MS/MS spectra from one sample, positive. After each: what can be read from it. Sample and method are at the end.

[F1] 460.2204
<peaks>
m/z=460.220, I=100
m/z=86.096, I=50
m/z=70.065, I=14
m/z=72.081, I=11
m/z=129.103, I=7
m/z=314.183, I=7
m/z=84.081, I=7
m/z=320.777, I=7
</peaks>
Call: Tentatively Dicoumaroyl Spermidine, O=C(C=Cc1ccc(O)cc1)NCCCCNCCCNC(=O)C=Cc1ccc(O)cc1 or a related isomer (C25H31N3O4, [M+Na]+). Another ion of the same compound would help confirm this. Elutes at 2.9 min.
Annotated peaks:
70.065: C4H8N+
72.081: C4H10N+
84.081: C5H10N+
86.096: C5H12N+
129.103: C6H13N2O+
314.183: C16H25N3NaO2+
460.220: precursor

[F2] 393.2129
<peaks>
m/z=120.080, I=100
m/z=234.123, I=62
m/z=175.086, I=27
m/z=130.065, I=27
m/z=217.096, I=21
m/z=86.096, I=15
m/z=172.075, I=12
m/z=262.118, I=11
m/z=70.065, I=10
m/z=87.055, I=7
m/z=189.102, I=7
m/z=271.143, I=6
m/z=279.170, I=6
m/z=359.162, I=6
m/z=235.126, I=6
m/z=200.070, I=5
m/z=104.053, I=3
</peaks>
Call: Tentatively Asn-Phe-Leu, CC(C)CC(NC(=O)C(Cc1ccccc1)NC(=O)C(N)CC(N)=O)C(=O)O or a related isomer (C19H28N4O5, [M+H]+). Likely class: Polypeptides. Elutes at 3.0 min.
Annotated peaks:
70.065: C4H8N+
86.096: C5H12N+
87.055: C3H7N2O+
120.080: C8H10N+
130.065: C9H8N+
172.075: C11H10NO+
175.086: C10H11N2O+
189.102: C11H13N2O+
200.070: C12H10NO2+
217.096: C12H13N2O2+
234.123: C12H16N3O2+
262.118: C13H16N3O3+
271.143: C16H19N2O2+
279.170: C15H23N2O3+
Structure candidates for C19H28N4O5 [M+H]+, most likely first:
Asn-Phe-Leu, CC(C)CC(NC(=O)C(Cc1ccccc1)NC(=O)C(N)CC(N)=O)C(=O)O, p=0.32
Asn-Phe-Ile, CCC(C)C(NC(=O)C(Cc1ccccc1)NC(=O)C(N)CC(N)=O)C(=O)O, p=0.09
not listed, p=0.59

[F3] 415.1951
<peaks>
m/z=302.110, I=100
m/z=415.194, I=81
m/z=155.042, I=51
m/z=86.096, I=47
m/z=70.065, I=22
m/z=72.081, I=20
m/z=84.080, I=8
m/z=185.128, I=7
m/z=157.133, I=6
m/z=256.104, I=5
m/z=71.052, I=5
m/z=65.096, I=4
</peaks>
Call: C19H28N4NaO5+; most likely C19H28N4O5 as [M+Na]+. No structure assigned. Likely class: Polypeptides. Elutes at 3.0 min.
Annotated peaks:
70.065: C4H8N+
72.081: C4H10N+
84.080: C5H10N+
86.096: C5H12N+
155.042: C4H8N2NaO3+
157.133: C8H17N2O+
185.128: C9H17N2O2+
302.110: C13H17N3NaO4+
415.194: precursor

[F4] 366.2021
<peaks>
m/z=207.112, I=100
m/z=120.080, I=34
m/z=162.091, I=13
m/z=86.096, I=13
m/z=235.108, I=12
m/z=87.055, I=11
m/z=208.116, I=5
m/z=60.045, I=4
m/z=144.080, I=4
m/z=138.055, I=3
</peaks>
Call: C18H28N3O5+; most likely C18H27N3O5 as [M+H]+. No structure assigned. Likely class: Polypeptides. Elutes at 3.0 min.
Annotated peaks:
86.096: C5H12N+
87.055: C3H7N2O+
120.080: C8H10N+
162.091: C10H12NO+
207.112: C11H15N2O2+
235.108: C12H15N2O3+
Structure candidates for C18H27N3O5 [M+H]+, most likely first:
Ser-Phe-Leu, CC(C)CC(NC(=O)C(Cc1ccccc1)NC(=O)C(N)CO)C(=O)O, p=0.20
Ser-Phe-Ile, CCC(C)C(NC(=O)C(Cc1ccccc1)NC(=O)C(N)CO)C(=O)O, p=0.14
not listed, p=0.66

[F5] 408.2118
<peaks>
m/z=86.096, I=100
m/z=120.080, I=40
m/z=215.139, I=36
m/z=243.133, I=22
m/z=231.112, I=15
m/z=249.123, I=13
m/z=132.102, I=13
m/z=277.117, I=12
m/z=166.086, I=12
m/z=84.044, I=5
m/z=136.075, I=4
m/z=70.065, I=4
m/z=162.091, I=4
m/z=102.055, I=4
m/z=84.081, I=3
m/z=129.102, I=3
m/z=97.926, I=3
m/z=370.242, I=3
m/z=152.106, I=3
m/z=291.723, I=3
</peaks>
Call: Tentatively Ile-Glu-Phe, CCC(C)C(N)C(=O)NC(CCC(=O)O)C(=O)NC(Cc1ccccc1)C(=O)O or a related isomer (C20H29N3O6, [M+H]+). Elutes at 3.0 min.
Annotated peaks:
84.044: C4H6NO+
86.096: C5H12N+
120.080: C8H10N+
132.102: C6H14NO2+
136.075: C8H10NO+
166.086: C9H12NO2+
215.139: C10H19N2O3+
231.112: C13H15N2O2+
243.133: C11H19N2O4+
249.123: C13H17N2O3+
277.117: C14H17N2O4+
Structure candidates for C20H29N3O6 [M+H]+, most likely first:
Ile-Glu-Phe, CCC(C)C(N)C(=O)NC(CCC(=O)O)C(=O)NC(Cc1ccccc1)C(=O)O, p=0.34
Leu-Glu-Phe, CC(C)CC(N)C(=O)NC(CCC(=O)O)C(=O)NC(Cc1ccccc1)C(=O)O, p=0.09
Glu-Ile-Phe, CCC(C)C(NC(=O)C(N)CCC(=O)O)C(=O)NC(Cc1ccccc1)C(=O)O, p=0.04
not listed, p=0.53

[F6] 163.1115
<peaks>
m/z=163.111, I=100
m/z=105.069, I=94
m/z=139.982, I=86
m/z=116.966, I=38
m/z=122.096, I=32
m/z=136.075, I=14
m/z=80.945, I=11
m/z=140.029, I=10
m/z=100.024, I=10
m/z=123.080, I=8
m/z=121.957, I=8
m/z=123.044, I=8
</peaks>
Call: Best ion formula, uncertain: C11H15O+. Elutes at 3.0 min.

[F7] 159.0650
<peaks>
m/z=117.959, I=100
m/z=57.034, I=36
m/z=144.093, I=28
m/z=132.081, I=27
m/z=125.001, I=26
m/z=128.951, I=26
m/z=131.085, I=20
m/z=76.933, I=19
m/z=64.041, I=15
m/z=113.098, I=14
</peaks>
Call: Likely inorganic or metal-containing ion. This scan alone may not settle the call. Elutes at 3.0 min.

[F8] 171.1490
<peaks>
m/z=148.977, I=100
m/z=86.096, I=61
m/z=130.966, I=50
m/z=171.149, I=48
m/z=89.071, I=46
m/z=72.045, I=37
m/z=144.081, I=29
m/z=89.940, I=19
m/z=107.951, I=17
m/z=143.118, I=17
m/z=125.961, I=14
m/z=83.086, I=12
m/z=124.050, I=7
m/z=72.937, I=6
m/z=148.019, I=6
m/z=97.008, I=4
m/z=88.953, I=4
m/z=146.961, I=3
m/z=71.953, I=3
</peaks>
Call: Best ion formula, uncertain: C9H19N2O+. Elutes at 3.0 min.

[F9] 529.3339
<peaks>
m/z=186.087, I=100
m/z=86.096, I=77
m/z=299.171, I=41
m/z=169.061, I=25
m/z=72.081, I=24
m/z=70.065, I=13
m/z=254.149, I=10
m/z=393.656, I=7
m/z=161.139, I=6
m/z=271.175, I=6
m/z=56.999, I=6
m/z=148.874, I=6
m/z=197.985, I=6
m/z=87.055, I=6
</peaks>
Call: Best ion formula, uncertain: C24H45N6O7+. Elutes at 3.0 min.
Annotated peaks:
70.065: C4H8N+
72.081: C4H10N+
86.096: C5H12N+
87.055: C3H7N2O+
161.139: C6H17N4O+
169.061: C7H9N2O3+
186.087: C7H12N3O3+
254.149: C12H20N3O3+
271.175: C12H23N4O3+
299.171: C13H23N4O4+

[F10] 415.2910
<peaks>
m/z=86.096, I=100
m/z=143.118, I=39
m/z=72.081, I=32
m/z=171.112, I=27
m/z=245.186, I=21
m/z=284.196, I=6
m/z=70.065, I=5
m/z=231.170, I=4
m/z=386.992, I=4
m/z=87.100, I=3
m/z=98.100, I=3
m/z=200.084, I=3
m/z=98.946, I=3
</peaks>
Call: Tentatively CC(C)CC(NC(=O)C(CC(C)C)NC(=O)C(NC(=O)C(C)N)C(C)C)C(=O)O or a related isomer (C20H38N4O5, [M+H]+). Likely class: Polypeptides. Elutes at 3.1 min.
Annotated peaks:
70.065: C4H8N+
72.081: C4H10N+
86.096: C5H12N+
143.118: C7H15N2O+
171.112: C8H15N2O2+
231.170: C11H23N2O3+
245.186: C12H25N2O3+
284.196: C14H26N3O3+

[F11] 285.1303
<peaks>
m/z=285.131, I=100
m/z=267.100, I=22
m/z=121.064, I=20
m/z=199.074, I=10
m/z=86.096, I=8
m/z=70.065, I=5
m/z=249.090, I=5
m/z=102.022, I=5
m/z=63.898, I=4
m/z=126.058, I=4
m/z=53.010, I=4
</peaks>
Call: Fragments with one fitting formula: 121.064 C8H9O+, 86.096 C5H12N+, 70.065 C4H8N+. Commonly read as 86.096 (leucine or isoleucine immonium), 70.065 (proline immonium), though other structures fit. Elutes at 3.1 min.

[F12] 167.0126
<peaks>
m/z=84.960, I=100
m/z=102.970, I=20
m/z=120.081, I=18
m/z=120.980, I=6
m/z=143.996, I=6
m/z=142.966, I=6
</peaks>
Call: Reads as calcium adduct ion (CaC5H7N2O2+). Elutes at 3.1 min.

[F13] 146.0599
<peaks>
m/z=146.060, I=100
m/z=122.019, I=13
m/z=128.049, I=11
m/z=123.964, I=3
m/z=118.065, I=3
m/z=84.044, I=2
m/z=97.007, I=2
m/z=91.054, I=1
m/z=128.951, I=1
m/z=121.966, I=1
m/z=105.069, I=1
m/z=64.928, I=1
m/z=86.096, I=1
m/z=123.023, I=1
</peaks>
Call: Composition C9H8NO+; not identified further. Elutes at 3.2 min.

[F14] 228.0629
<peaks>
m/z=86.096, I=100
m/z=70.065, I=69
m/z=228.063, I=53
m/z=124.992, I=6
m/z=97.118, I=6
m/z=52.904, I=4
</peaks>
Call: Composition C11H11NNaO3+; not identified further. Another ion of the same compound would help confirm this. Elutes at 3.2 min.

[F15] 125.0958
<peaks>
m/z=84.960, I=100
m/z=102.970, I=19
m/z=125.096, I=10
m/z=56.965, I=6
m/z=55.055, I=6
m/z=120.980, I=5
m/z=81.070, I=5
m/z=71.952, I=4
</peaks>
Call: C8H13O+; most likely C8H12O as [M+H]+. No structure assigned. Some main peaks are unassigned, so the spectrum may be mixed. Elutes at 3.3 min.

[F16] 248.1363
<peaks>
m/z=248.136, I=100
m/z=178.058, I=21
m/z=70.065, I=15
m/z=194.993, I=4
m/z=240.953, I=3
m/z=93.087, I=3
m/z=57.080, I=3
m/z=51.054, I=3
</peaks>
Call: Best ion formula, uncertain: C11H19N3NaO2+. Another ion of the same compound would help confirm this. Elutes at 3.3 min.
Annotated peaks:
70.065: C4H8N+
178.058: C6H9N3NaO2+
248.136: precursor

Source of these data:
Organism: Rattus norvegicus
Acquired on: Q Exactive
Material: cecum
Setting: site NY
Method: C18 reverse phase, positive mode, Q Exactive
Extract: 50% MeOH
Data set: CMI - SEED - Cecum Metabolomics
